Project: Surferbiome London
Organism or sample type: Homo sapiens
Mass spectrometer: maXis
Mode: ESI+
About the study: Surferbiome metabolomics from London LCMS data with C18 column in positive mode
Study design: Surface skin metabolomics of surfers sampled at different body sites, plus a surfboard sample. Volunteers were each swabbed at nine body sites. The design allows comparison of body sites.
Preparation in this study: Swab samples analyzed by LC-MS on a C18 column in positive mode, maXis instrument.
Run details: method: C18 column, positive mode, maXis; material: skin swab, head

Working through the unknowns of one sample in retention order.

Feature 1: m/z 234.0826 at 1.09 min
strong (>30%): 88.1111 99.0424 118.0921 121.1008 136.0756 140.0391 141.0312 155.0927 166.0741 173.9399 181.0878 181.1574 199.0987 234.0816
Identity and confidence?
Formula: undetermined. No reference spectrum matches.

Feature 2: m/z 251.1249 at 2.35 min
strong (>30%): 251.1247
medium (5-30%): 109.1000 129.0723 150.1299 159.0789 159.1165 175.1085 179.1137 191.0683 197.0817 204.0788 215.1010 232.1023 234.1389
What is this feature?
Ion formula probably C12H20NaO4+. This ion alone may not settle the call.

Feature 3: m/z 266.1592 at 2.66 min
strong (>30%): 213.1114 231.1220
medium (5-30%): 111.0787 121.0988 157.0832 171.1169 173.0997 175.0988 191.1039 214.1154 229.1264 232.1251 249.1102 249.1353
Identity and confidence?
Ion formula probably C11H24NO6+.
Peak formulas, by exact mass: 175.0988: C11H13NO+•; 213.1114: C11H17O4+; 231.1220: C11H19O5+

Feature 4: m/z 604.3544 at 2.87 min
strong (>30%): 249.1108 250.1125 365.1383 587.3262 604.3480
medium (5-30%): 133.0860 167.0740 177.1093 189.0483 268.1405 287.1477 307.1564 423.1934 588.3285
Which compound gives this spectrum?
Mass differences fit NH3 to 587.3262. By mass alone: 133.0860 C6H13O3+. Formula: undetermined. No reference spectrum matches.

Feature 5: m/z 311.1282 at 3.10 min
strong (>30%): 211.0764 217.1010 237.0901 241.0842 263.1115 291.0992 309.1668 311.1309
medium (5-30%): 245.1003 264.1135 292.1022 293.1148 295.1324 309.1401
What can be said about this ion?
C19H19O4+; most likely C19H18O4 as [M+H]+. No structure assigned.

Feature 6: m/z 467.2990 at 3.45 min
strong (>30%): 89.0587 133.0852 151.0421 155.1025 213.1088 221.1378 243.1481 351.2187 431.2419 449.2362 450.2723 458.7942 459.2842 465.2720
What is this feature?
By mass alone: 89.0587 C4H9O2+. Formula: undetermined. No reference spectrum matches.

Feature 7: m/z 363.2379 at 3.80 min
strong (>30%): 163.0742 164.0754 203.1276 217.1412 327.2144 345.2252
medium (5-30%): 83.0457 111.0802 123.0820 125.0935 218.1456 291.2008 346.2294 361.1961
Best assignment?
Ion formula probably C18H35O7+. The call may need more than this one scan. Some main peaks are unassigned, so the spectrum may be mixed.

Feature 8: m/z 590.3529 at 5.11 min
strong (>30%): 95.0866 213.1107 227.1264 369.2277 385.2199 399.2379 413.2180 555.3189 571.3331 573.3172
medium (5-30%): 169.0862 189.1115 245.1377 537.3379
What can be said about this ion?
By mass alone: 169.0862 C9H13O3+. Formula: undetermined. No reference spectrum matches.

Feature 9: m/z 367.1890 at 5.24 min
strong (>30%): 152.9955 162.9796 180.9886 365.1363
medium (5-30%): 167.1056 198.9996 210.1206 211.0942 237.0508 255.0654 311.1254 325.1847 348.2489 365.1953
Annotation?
Ion formula probably C16H32O7P+.

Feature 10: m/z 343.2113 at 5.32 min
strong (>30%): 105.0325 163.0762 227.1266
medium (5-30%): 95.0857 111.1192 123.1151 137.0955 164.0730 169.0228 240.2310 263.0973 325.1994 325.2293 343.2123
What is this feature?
Mass differences fit H2O to 325.1994. By mass alone: 95.0857 C7H11+. Formula: undetermined. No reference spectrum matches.

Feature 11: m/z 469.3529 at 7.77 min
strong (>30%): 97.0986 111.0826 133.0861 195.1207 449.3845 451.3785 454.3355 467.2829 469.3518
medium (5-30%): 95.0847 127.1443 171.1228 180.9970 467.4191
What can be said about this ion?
By mass alone: 171.1228 C7H15N4O+, 133.0861 C6H13O3+, 95.0847 C7H11+. Formula: undetermined. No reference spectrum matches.
